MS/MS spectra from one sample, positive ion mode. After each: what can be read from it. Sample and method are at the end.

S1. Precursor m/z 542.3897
# S above 33% of base peak
89.060 [C4H9O2+]; 103.039 [C4H7O3+]; 165.091 [C10H13O2+]; 245.048
# M 8-33%
71.086 [C5H11+]; 85.101 [C6H13+]; 91.889; 95.086 [C7H11+]; 133.086 [C6H13O3+]; 253.134
C26H56NO10+; most likely C26H52O10 as [M+NH4]+. No structure assigned. This scan alone may not settle the call. Estimated probability 0.82. Retention time: 323 s.
Possible structures for C26H52O10 [M+NH4]+ (probability): CCCCCCCCCCOCCOCCOCCOCCOCCOCCOCCOCC(=O)O (0.40); CCCCCCOCCOCCOCCOCCOCCOCCOCCOCC(=O)OC(C)(C)C (0.15); something else (0.45)

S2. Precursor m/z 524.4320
# S above 33% of base peak
165.091 [C10H13O2+]; 245.048
# M 8-33%
81.070 [C6H9+]; 109.101 [C8H13+]; 149.096 [C10H13O+]
# W below 8%
69.070 [C5H9+]; 95.086 [C7H11+]; 135.117 [C10H15+]; 166.095; 205.123 [C13H17O2+]
C31H58NO5+; most likely C31H54O5 as [M+NH4]+. No structure assigned. Estimated probability 0.75. Retention time: 316 s.

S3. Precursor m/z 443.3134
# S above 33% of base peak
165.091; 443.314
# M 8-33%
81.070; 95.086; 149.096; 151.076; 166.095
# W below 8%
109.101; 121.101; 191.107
By mass alone: 151.076 C9H11O2+, 149.096 C10H13O+, 121.101 C9H13+, 109.101 C8H13+, 95.086 C7H11+, 81.070 C6H9+. Formula candidates: C26H44NaO4+ 0.26. Retention time: 343 s.

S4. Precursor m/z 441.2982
# S above 33% of base peak
165.091 [C10H13O2+]; 441.298 [C26H42NaO4+ precursor]
# M 8-33%
81.070 [C6H9+]; 95.086 [C7H11+]; 107.086 [C8H11+]; 109.101 [C8H13+]; 121.101 [C9H13+]; 123.117 [C9H15+]; 151.076 [C9H11O2+]; 315.191
Best ion formula, uncertain: C26H42NaO4+. Estimated probability 0.51. Retention time: 329 s.
Possible structures for C26H42O4 [M+Na]+ (probability): 11'-Carboxy-alpha-chromanol, Cc1c(C)c2c(c(C)c1O)CCC(C)(CCCC(C)CCCC(C)CCC(=O)O)O2 (0.29); Cc1c(C)c2c(c(C)c1OCOCO)CCC(C)(C=CCC(C)CCCC(C)C)O2 (0.11); something else (0.60)

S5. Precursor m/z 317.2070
# S above 33% of base peak
317.207 [C15H29N2O5+ precursor]
# M 8-33%
60.045 [C2H6NO+]; 95.086 [C7H11+]; 123.117 [C9H15+]; 179.071; 238.253; 298.274; 299.278
# W below 8%
109.101 [C8H13+]; 165.091 [C10H13O2+]
Best ion formula, uncertain: C15H29N2O5+. Possibly formed in the source. Estimated probability 0.51. Retention time: 322 s.

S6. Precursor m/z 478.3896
# S above 33% of base peak
165.091 [C10H13O2+]; 357.279
# M 8-33%
166.095; 339.268; 343.222
# W below 8%
81.070 [C6H9+]; 95.086 [C7H11+]; 109.102 [C8H13+]; 135.117 [C10H15+]; 163.148 [C12H19+]
C29H52NO4+; most likely C29H48O4 as [M+NH4]+. No structure assigned. Likely class: Prenol lipids. Estimated probability 0.86. Retention time: 372 s.
Possible structures for C29H48O4 [M+NH4]+ (probability): 13'-carboxy-alpha-tocopherol, Cc1c(C)c2c(c(C)c1O)CCC(C)(CCCC(C)CCCC(C)CCCC(C)C(=O)O)O2 (0.53); Cc1c(O)cc2c(c1C)OC(C)(CCCC(C)C(CCC(C)CCCC(C)C)C(=O)O)CC2 (0.04); CCCC(Oc1c(C)c(C)c2c(c1C)CCC(C)(CCCC(C)CCCC(C)C)O2)C(=O)O (0.04); something else (0.39)

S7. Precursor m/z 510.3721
# S above 33% of base peak
142.027 [C2H9NO4P+]
# M 8-33%
81.070 [C6H9+]; 89.060; 90.977; 91.890; 105.070 [C8H9+]; 109.101 [C8H13+]; 135.117 [C10H15+]; 147.117 [C11H15+]; 369.352 [C27H45+]
[M+H]+ of C29H52NO4P; a weak lead is CC(C)CCCC(C)C1CCC2C3CC=C4CC(OP(=O)(O)OCCN)CCC4(C)C3CCC12C or something close to it. Likely class: Steroids and steroid derivatives. Estimated probability 0.64. Retention time: 381 s.

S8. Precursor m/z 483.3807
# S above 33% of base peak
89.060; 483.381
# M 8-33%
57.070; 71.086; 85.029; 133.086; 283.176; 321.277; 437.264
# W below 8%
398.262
By mass alone: 133.086 C6H13O3+, 89.060 C4H9O2+, 85.029 C4H5O2+, 71.086 C5H11+, 57.070 C4H9+. Often a marker: 133.086 (polyethylene glycol unit), 89.060 (polyethylene glycol unit); isomers are possible. Retention time: 389 s.

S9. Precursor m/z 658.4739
# S above 33% of base peak
89.060 [C4H9O2+]; 103.039 [C4H7O3+]
# M 8-33%
57.070 [C4H9+]; 59.050 [C3H7O+]; 71.086 [C5H11+]; 85.101 [C6H13+]; 87.044 [C4H7O2+]; 103.076 [C5H11O2+]; 133.086 [C6H13O3+]; 177.112 [C8H17O4+]
[M+NH4]+ of C32H64O12; a weak lead is CCCCCCCCCCCCOCCOCCOCCOCCOCCOCCOCCOCCOCCOCC(=O)O or something close to it. Likely class: Carboxylic acids and derivatives. Estimated probability 0.69. Retention time: 357 s.
Possible structures for C32H64O12 [M+NH4]+ (probability): CCCCCCCCCCCCOCCOCCOCCOCCOCCOCCOCCOCCOCCOCC(=O)O (0.69); something else (0.31)

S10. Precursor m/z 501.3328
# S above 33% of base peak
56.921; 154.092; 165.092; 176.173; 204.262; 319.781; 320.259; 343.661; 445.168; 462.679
Best ion formula, uncertain: C29H45N2O5+. Retention time: 362 s.

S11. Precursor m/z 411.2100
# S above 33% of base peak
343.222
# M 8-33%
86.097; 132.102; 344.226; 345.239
By mass alone: 132.102 C6H14NO2+, 86.097 C5H12N+. Often a marker: 86.097 (leucine or isoleucine immonium); isomers are possible. Formula candidates: C18H32N2NaO7+ 0.09. Retention time: 366 s.

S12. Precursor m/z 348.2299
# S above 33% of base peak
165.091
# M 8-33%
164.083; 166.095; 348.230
Formula candidates: C17H35NO4P+ 0.36. Retention time: 316 s.

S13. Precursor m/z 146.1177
# S above 33% of base peak
87.044 [C4H7O2+ (C3H9N lost)]; 100.112 [C6H14N+ (CH2O2 lost)]; 123.965; 146.118 [C7H16NO2+ precursor]
# M 8-33%
60.081 [C3H10N+ (C4H6O2 lost)]; 64.928; 84.081 [C5H10N+ (C2H6O2 lost)]; 105.954
# W below 8%
100.076 [C5H10NO+ (C2H6O lost)]; 130.087 [C6H12NO2+ (CH4 lost)]
Composition C7H16NO2+; not identified further. Estimated probability 1.00. Retention time: 348 s.

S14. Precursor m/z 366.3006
# S above 33% of base peak
81.070 [C6H9+]; 95.086 [C7H11+]; 107.086 [C8H11+]; 119.086 [C9H11+]; 121.101 [C9H13+]; 161.133 [C12H17+]; 165.091 [C10H13O2+]; 189.164 [C14H21+]; 229.195; 303.232 [C20H31O2+ (C2H9NO lost)]
C22H40NO3+; most likely C22H36O3 as [M+NH4]+. No structure assigned. Estimated probability 0.73. Retention time: 318 s.

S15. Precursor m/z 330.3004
# S above 33% of base peak
60.045 [C2H6NO+]; 81.070 [C6H9+]; 83.086 [C6H11+]; 95.086 [C7H11+]; 252.269 [C17H34N+ (C2H6O3 lost)]; 261.113; 312.290 [C19H38NO2+ (H2O lost)]
# M 8-33%
55.055 [C4H7+]; 109.102 [C8H13+]; 270.279 [C17H36NO+ (C2H4O2 lost)]
C19H40NO3+; most likely C19H39NO3 as [M+H]+. No structure assigned. Estimated probability 0.94. Retention time: 338 s.

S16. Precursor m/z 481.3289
# S above 33% of base peak
165.091 [C10H13O2+]; 481.329 [C29H46NaO4+ precursor]
# M 8-33%
166.095; 317.246 [C19H34NaO2+]; 343.222; 345.238
# W below 8%
109.101 [C8H13+]
Best ion formula, uncertain: C29H46NaO4+. Estimated probability 0.66. Retention time: 367 s.

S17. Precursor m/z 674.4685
# S above 33% of base peak
89.060 [C4H9O2+]; 103.039 [C4H7O3+]
# M 8-33%
57.070 [C4H9+]; 71.086 [C5H11+]; 85.101 [C6H13+]; 87.044 [C4H7O2+]; 117.091 [C6H13O2+]; 133.086 [C6H13O3+]; 147.065 [C6H11O4+]; 177.113 [C8H17O4+]
[M+NH4]+ of C32H64O13; a weak lead is CCCCCCCCCCOCCOCCOCCOCCOCCOCCOCCOCCOCCOCCOCC(=O)O or something close to it. Estimated probability 0.64. Retention time: 321 s.
Possible structures for C32H64O13 [M+NH4]+ (probability): CCCCCCCCCCOCCOCCOCCOCCOCCOCCOCCOCCOCCOCCOCC(=O)O (0.64); something else (0.36)

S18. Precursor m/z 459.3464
# S above 33% of base peak
119.086 [C9H11+]; 165.091 [C10H13O2+]
# M 8-33%
57.070 [C4H9+]; 81.070 [C6H9+]; 123.117 [C9H15+]; 151.076 [C9H11O2+]; 205.123 [C13H17O2+]; 321.240; 343.222; 459.345 [C29H47O4+ precursor]
C29H47O4+; most likely C29H46O4 as [M+H]+. No structure assigned. This scan alone may not settle the call. Estimated probability 0.71. Retention time: 367 s.
Possible structures for C29H46O4 [M+H]+ (probability): CC(=CCCC(C)CCCC(C)CCCC1(C)CCc2c(C)c(O)c(C)c(C)c2O1)C(=O)O (in silico) (0.09); Cc1c(C)c2c(c(C=O)c1O)CCC(C)(C(=O)CCC(C)CCCC(C)CCCC(C)C)O2 (0.03); something else (0.88)

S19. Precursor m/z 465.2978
# S above 33% of base peak
149.096 [C10H13O+]; 189.128 [C13H17O+]; 465.298 [C28H42NaO4+ precursor]
# M 8-33%
81.070 [C6H9+]; 109.102 [C8H13+]; 150.100; 165.091 [C10H13O2+]; 182.082; 315.229 [C19H32NaO2+]
# W below 8%
190.132
C28H42NaO4+; most likely C28H42O4 as [M+Na]+. No structure assigned. Another ion of the same compound would help confirm this. Estimated probability 0.76. Retention time: 327 s.

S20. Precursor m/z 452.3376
# S above 33% of base peak
357.279 [C24H37O2+ (C2H9NO3 lost)]; 358.282
# M 8-33%
81.070 [C6H9+]; 107.086 [C8H11+]; 109.102 [C8H13+]; 149.133 [C11H17+]; 215.180 [C16H23+]; 339.268 [C24H35O+]
# W below 8%
95.086 [C7H11+]; 135.117 [C10H15+]
[M+NH4]+ of C26H42O5; a weak lead is CC(=O)OC1CC2CC(O)CCC2(C)C2CCC3(C)C(C(C)CCC(=O)O)CCC3C12 or something close to it. Likely class: Steroids and steroid derivatives. Estimated probability 0.51. Retention time: 339 s.
Possible structures for C26H42O5 [M+NH4]+ (probability): CC(=O)OC1CCC2(C)C(CCC3C2CC(O)C2(C)C(C(C)CCC(=O)O)CCC32)C1 (0.25); CC(=O)OC1CCC2(C)C(C1)CC(O)C1C2CCC2(C)C(C(C)CCC(=O)O)CCC12 (0.13); CC(=O)OC1CC2CC(O)CCC2(C)C2CCC3(C)C(C(C)CCC(=O)O)CCC3C12 (0.13); CC(=O)OC1CC2C(CCC3CC(O)CCC32C)C2CCC(C(C)CCC(=O)O)C12C (0.07); something else (0.42)

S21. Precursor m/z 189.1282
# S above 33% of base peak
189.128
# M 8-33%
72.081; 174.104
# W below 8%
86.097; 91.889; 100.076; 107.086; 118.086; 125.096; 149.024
By mass alone: 107.086 C8H11+. Retention time: 314 s.

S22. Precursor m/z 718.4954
# S above 33% of base peak
89.060 [C4H9O2+]; 103.039 [C4H7O3+]
# M 8-33%
57.070 [C4H9+]; 71.086 [C5H11+]; 85.101 [C6H13+]; 87.044 [C4H7O2+]; 91.889; 103.075 [C5H11O2+]; 133.086 [C6H13O3+]
# W below 8%
147.065 [C6H11O4+]
Likely CCCCCCCCCCOCCOCCOCCOCCOCCOCCOCCOCCOCCOCCOCCOCC(=O)O or a close isomer (C34H68O14, [M+NH4]+). Likely class: Carboxylic acids and derivatives. Estimated probability 0.70. Retention time: 320 s.
Possible structures for C34H68O14 [M+NH4]+ (probability): CCCCCCCCCCOCCOCCOCCOCCOCCOCCOCCOCCOCCOCCOCCOCC(=O)O (0.70); something else (0.30)

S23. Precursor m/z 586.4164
# S above 33% of base peak
89.060 [C4H9O2+]; 103.039 [C4H7O3+]
# M 8-33%
57.070 [C4H9+]; 71.086 [C5H11+]; 85.101 [C6H13+]; 87.044 [C4H7O2+]; 103.075 [C5H11O2+]; 131.071 [C6H11O3+]; 133.086 [C6H13O3+]; 147.065 [C6H11O4+]
[M+NH4]+ of C28H56O11; a weak lead is CCCCCCCCCCOCCOCCOCCOCCOCCOCCOCCOCCOCC(=O)O or something close to it. Likely class: Carboxylic acids and derivatives. Estimated probability 0.68. Retention time: 323 s.
Possible structures for C28H56O11 [M+NH4]+ (probability): CCCCCCCCCCOCCOCCOCCOCCOCCOCCOCCOCCOCC(=O)O (0.68); something else (0.32)

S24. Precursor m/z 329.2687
# S above 33% of base peak
60.045; 76.040; 81.070 [C6H9+]; 95.086 [C7H11+]; 312.290
# M 8-33%
67.055 [C5H7+]; 69.070 [C5H9+]; 109.101 [C8H13+]; 252.269; 270.279
Best ion formula, uncertain: C19H37O4+. Estimated probability 0.53. Retention time: 332 s.

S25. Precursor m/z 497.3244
# S above 33% of base peak
124.040; 165.091 [C10H13O2+]; 497.325 [C29H46NaO5+ precursor]
# M 8-33%
81.070 [C6H9+]; 95.086 [C7H11+]; 104.107; 149.097 [C10H13O+]; 166.095; 184.074 [C9H12O4+•]; 333.241 [C19H34NaO3+]
Best ion formula, uncertain: C29H46NaO5+. Another ion of the same compound would help confirm this. Estimated probability 0.75. Retention time: 318 s.

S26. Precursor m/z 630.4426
# S above 33% of base peak
89.060 [C4H9O2+]; 103.039 [C4H7O3+]
# M 8-33%
57.070 [C4H9+]; 71.086 [C5H11+]; 73.065 [C4H9O+]; 85.101 [C6H13+]; 87.044 [C4H7O2+]; 103.076 [C5H11O2+]; 133.086 [C6H13O3+]; 147.066 [C6H11O4+]
[M+NH4]+ of C30H60O12; a weak lead is CCCCCCCCCCOCCOCCOCCOCCOCCOCCOCCOCCOCCOCC(=O)O or something close to it. Likely class: Carboxylic acids and derivatives. Estimated probability 0.70. Retention time: 321 s.
Possible structures for C30H60O12 [M+NH4]+ (probability): CCCCCCCCCCOCCOCCOCCOCCOCCOCCOCCOCCOCCOCC(=O)O (0.70); something else (0.30)

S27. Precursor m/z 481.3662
# S above 33% of base peak
165.091 [C10H13O2+]; 345.238
# M 8-33%
166.095; 346.241; 481.365 [C30H50NaO3+ precursor]
# W below 8%
205.123 [C13H17O2+]
Best ion formula, uncertain: C30H50NaO3+. Estimated probability 0.57. Retention time: 361 s.
Possible structures for C30H50O3 [M+Na]+ (probability): CC(=O)C(C)CCCC(C)CCCC(C)CCCC1(C)CCc2c(C)c(O)c(C)c(C)c2O1 (0.24); CC(=O)Oc1c(C)c(C)c2c(c1C)CCC(CCCC(C)CCCC(C)CCCC(C)C)O2 (0.09); CC(=O)Oc1cc2c(c(C)c1C)OC(C)(CCCC(C)CCCC(C)CCCC(C)C)CC2 (0.07); Cc1c(C)c2c(c(C)c1O)CCC(C)(C(=O)CCCC(C)CCCC(C)CCCC(C)C)O2 (in silico) (0.03); something else (0.57)

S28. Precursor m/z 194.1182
# S above 33% of base peak
89.060; 135.117 [C10H15+ (CHNO2 lost)]; 194.118 [C11H16NO2+ precursor]
# M 8-33%
58.066 [C3H8N+]; 91.889; 93.070 [C7H9+]; 135.045 [C8H7O2+ (C3H9N lost)]; 136.120; 149.060 [C9H9O2+ (C2H7N lost)]; 149.962
Best ion formula, uncertain: C11H16NO2+. Estimated probability 0.80. Retention time: 374 s.
Possible structures (probability): (3-carboxyphenyl)methyl-trimethylazanium, C[N+](C)(C)Cc1cccc(C(=O)O)c1 as [M]+ (0.30); (4-carboxyphenyl)methyl-trimethylazanium, C[N+](C)(C)Cc1ccc(C(=O)O)cc1 as [M]+ (0.17); 1,3-Benzodioxolylbutanamine, CCC(N)Cc1ccc2c(c1)OCO2 as [M+H]+ (0.07); something else (0.46)

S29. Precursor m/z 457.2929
# S above 33% of base peak
165.091 [C10H13O2+]; 457.293 [C26H42NaO5+ precursor]
# M 8-33%
95.086 [C7H11+]; 109.101 [C8H13+]
# W below 8%
81.070 [C6H9+]; 107.086 [C8H11+]; 115.037 [C3H8NaO3+]; 121.065 [C8H9O+]; 121.102 [C9H13+]; 123.117 [C9H15+]
C26H42NaO5+; most likely C26H42O5 as [M+Na]+. No structure assigned. Estimated probability 0.75. Retention time: 357 s.

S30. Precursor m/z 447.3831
# S above 33% of base peak
149.096 [C10H13O+]; 189.128 [C13H17O+]
# M 8-33%
81.070 [C6H9+]; 95.086 [C7H11+]; 150.100; 165.091 [C10H13O2+]; 175.112 [C12H15O+]; 190.131; 203.143 [C14H19O+]
# W below 8%
395.295
C29H51O3+; most likely C29H50O3 as [M+H]+. No structure assigned. Likely class: Prenol lipids. Estimated probability 0.81. Retention time: 319 s.
Possible structures for C29H50O3 [M+H]+ (probability): Tocopherylquinone, CC1=C(C)C(=O)C(CCC(C)(O)CCCC(C)CCCC(C)CCCC(C)C)=C(C)C1=O (0.30); Cc1c(C)c2c(c(C)c1O)CCC(C)(CCCC(C)CCCC(C)CCCC(C)(C)O)O2 (0.08); Cc1c(C)c2c(c(C)c1O)CCC(C)(CCCC(C)CCCC(C)CCC(O)C(C)C)O2 (0.03); Cc1cc(C)c2c(c1C)OC(C)(CCCC(C)CCCC(C)(O)CCCC(C)(C)O)CC2 (in silico) (0.03); something else (0.56)

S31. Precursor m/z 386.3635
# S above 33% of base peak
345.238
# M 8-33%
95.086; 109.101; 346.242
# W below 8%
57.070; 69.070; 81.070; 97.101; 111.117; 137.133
By mass alone: 137.133 C10H17+, 111.117 C8H15+, 109.101 C8H13+, 95.086 C7H11+, 81.070 C6H9+, 69.070 C5H9+, 57.070 C4H9+. Retention time: 359 s.

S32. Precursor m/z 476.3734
# S above 33% of base peak
100.076 [C5H10NO+]; 165.091 [C10H13O2+]
# M 8-33%
81.070 [C6H9+]; 95.086 [C7H11+]; 107.086 [C8H11+]; 109.102 [C8H13+]; 118.087 [C5H12NO2+]; 151.076 [C9H11O2+]; 191.107 [C12H15O2+]; 458.363 [C29H48NO3+ (H2O lost)]
Composition C29H50NO4+; not identified further. Likely class: Steroids and steroid derivatives. This scan alone may not settle the call. Estimated probability 0.92. Retention time: 312 s.

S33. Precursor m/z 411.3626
# S above 33% of base peak
149.096 [C10H13O+]; 189.128 [C13H17O+]
# M 8-33%
150.100; 175.112 [C12H15O+]; 190.131; 203.143 [C14H19O+]; 411.363 [C29H47O+ precursor]
# W below 8%
69.070 [C5H9+]; 81.070 [C6H9+]; 95.086 [C7H11+]
[M+H]+ of C29H46O; a weak lead is CC(C)=CCCC(C)CCCC(C)=CCCC1(C)CCc2cc(C)c(C)c(C)c2O1 or something close to it. Likely class: Prenol lipids. Estimated probability 0.51. Retention time: 315 s.
Possible structures (probability): CC(C)=CCCC(C)CCCC(C)=CCCC1(C)CCc2cc(C)c(C)c(C)c2O1 as [M+H]+ (0.09); CC(C)=CCCC(C)CCCC(C)CCCC1(C)CCc2c(C)c(O)c(C)c(C)c2O1 as [M+H-H2O]+ (0.06); CC(C)=CCCC(C)CCCC(C)=CCCC1(C)CCc2c(C)cc(C)c(C)c2O1 as [M+H]+ (in silico) (0.03); something else (0.82)

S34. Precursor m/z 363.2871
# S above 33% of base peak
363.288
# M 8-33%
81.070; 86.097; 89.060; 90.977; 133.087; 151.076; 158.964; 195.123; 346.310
By mass alone: 133.087 C6H13O3+, 89.060 C4H9O2+, 86.097 C5H12N+, 81.070 C6H9+. Often a marker: 133.087 (polyethylene glycol unit), 89.060 (polyethylene glycol unit), 86.097 (leucine or isoleucine immonium); isomers are possible. Retention time: 360 s.

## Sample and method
Species: Homo sapiens
MS platform: Q Exactive
Preparation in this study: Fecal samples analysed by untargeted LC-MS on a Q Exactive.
Material: feces
Clinical group: inflammatory bowel disease
Dataset: IBD Stool Samples Metabolomics
Accession: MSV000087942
